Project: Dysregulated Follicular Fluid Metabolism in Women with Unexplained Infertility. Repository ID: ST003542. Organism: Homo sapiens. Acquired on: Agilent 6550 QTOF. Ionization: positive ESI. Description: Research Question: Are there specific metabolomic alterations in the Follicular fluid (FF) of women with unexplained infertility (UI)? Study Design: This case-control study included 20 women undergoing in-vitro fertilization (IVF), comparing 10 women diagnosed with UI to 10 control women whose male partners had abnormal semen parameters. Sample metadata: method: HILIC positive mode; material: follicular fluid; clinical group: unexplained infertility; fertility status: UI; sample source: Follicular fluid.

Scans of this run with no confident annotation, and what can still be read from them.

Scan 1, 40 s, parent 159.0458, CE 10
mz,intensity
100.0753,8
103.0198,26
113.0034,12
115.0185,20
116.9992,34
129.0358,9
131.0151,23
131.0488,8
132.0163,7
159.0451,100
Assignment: Precursor loses C2H4 to 131.0151, CH2O to 129.0358, C3H6 to 116.9992, C2H6O to 113.0034.

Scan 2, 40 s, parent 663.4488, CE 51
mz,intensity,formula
126.1024,4,
136.0598,9,
284.2626,4,
307.1073,6,
307.1655,3,
327.0746,31,C18H16O4P+
383.1370,100,C22H24O4P+
399.2020,5,
439.2001,99,
495.2591,51,C30H40O4P+ loss of C12H24
Assignment: Likely Tris(2,4-di-tert-butylphenyl)phosphate, CC(C)(C)c1ccc(OP(=O)(Oc2ccc(C(C)(C)C)cc2C(C)(C)C)Oc2ccc(C(C)(C)C)cc2C(C)(C)C)c(C(C)(C)C)c1 or a close isomer (C42H63O4P, [M+H]+).
Ranked candidates for C42H63O4P [M+H]+: Tris(2,4-di-tert-butylphenyl)phosphate, CC(C)(C)c1ccc(OP(=O)(Oc2ccc(C(C)(C)C)cc2C(C)(C)C)Oc2ccc(C(C)(C)C)cc2C(C)(C)C)c(C(C)(C)C)c1 0.41; tris(3,5-ditert-butylphenyl) phosphate, CC(C)(C)c1cc(OP(=O)(Oc2cc(C(C)(C)C)cc(C(C)(C)C)c2)Oc2cc(C(C)(C)C)cc(C(C)(C)C)c2)cc(C(C)(C)C)c1 0.03; other 0.56

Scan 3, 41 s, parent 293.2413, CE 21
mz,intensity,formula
100.0738,2,
102.0898,2,
142.1198,12,
160.1311,100,C8H18NO2+ loss of C6H15NO2
161.1349,4,
223.9744,4,
Assignment: Tentatively Edetol, CC(O)CN(CCN(CC(C)O)CC(C)O)CC(C)O (C14H32N2O4, [M+H]+). The call may need more than this one scan.
Ranked candidates for C14H32N2O4 [M+H]+: Edetol, CC(O)CN(CCN(CC(C)O)CC(C)O)CC(C)O 0.63; other 0.37

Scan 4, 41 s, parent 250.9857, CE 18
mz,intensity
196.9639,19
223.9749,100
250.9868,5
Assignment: Likely inorganic or metal-containing ion. A better scan would help confirm this.

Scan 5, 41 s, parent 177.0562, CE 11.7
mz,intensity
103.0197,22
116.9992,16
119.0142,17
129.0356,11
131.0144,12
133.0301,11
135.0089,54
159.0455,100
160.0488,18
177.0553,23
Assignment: Reads as aluminium adduct ion (AlC5H12NO4+).

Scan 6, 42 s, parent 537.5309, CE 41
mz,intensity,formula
247.0866,2,
281.2917,13,C18H37N2+
282.2765,100,C18H36NO+
283.2796,9,
Assignment: [M+H]+ of C34H68N2O2; a weak lead is N-[2-(hexadecanoylamino)ethyl]hexadecanamide, CCCCCCCCCCCCCCCC(=O)NCCNC(=O)CCCCCCCCCCCCCCC or something close to it.
Ranked candidates for C34H68N2O2 [M+H]+: N-[2-(hexadecanoylamino)ethyl]hexadecanamide, CCCCCCCCCCCCCCCC(=O)NCCNC(=O)CCCCCCCCCCCCCCC 0.66; other 0.34

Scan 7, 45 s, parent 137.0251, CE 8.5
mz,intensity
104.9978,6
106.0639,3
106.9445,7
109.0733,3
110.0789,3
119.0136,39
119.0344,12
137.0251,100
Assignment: Precursor loses H2O to 119.0136, CH4O to 104.9978.

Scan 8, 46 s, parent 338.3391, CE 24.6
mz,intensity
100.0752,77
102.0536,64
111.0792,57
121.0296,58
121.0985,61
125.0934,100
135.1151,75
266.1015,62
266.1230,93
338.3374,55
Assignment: The ion is C22H44NO+. A better scan would help confirm this. Much of the strong signal is not assigned to this ion.

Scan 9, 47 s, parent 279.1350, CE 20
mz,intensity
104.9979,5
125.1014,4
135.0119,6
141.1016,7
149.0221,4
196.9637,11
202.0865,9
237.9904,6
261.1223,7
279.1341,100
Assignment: No confident match or formula.

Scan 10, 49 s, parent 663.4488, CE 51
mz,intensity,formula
136.0607,4,
251.0432,12,C12H12O4P+
307.1068,7,C16H20O4P+
311.0120,4,
327.0744,36,C18H16O4P+
383.1375,58,C22H24O4P+
439.1631,5,
439.1996,100,C26H32O4P+
495.2622,48,
604.2963,4,
Assignment: Likely Tris(2,4-di-tert-butylphenyl)phosphate, CC(C)(C)c1ccc(OP(=O)(Oc2ccc(C(C)(C)C)cc2C(C)(C)C)Oc2ccc(C(C)(C)C)cc2C(C)(C)C)c(C(C)(C)C)c1 or a close isomer (C42H63O4P, [M+H]+). Class: Organic phosphoric acids and derivatives.
Ranked candidates for C42H63O4P [M+H]+: Tris(2,4-di-tert-butylphenyl)phosphate, CC(C)(C)c1ccc(OP(=O)(Oc2ccc(C(C)(C)C)cc2C(C)(C)C)Oc2ccc(C(C)(C)C)cc2C(C)(C)C)c(C(C)(C)C)c1 0.41; tris(3,5-ditert-butylphenyl) phosphate, CC(C)(C)c1cc(OP(=O)(Oc2cc(C(C)(C)C)cc(C(C)(C)C)c2)Oc2cc(C(C)(C)C)cc(C(C)(C)C)c2)cc(C(C)(C)C)c1 0.03; other 0.56

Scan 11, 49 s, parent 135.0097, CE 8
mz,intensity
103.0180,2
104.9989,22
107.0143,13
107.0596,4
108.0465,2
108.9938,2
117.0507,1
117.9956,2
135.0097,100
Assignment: Precursor loses CO to 107.0143, CH2O to 104.9989.

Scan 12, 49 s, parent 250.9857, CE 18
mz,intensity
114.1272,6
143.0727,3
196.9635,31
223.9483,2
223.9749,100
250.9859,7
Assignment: Likely inorganic or metal-containing ion. A better scan would help confirm this.

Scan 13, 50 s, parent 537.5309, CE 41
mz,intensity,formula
281.2924,9,C18H37N2+
282.2767,100,C18H36NO+
283.2814,9,
Assignment: [M+H]+ of C34H68N2O2; a weak lead is N-[2-(hexadecanoylamino)ethyl]hexadecanamide, CCCCCCCCCCCCCCCC(=O)NCCNC(=O)CCCCCCCCCCCCCCC or something close to it.
Ranked candidates for C34H68N2O2 [M+H]+: N-[2-(hexadecanoylamino)ethyl]hexadecanamide, CCCCCCCCCCCCCCCC(=O)NCCNC(=O)CCCCCCCCCCCCCCC 0.66; other 0.34

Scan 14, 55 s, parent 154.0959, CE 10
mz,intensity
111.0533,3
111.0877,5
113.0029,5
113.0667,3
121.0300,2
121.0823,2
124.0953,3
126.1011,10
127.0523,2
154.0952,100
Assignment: Precursor loses CO to 126.1011. Small ions: 126.1011 C6H12N3+.

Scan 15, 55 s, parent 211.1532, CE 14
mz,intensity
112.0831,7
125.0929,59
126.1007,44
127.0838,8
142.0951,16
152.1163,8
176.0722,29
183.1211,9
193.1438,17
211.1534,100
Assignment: Precursor loses C2H4 to 183.1211. Small ions: 152.1163 C8H14N3+, 126.1007 C6H12N3+.
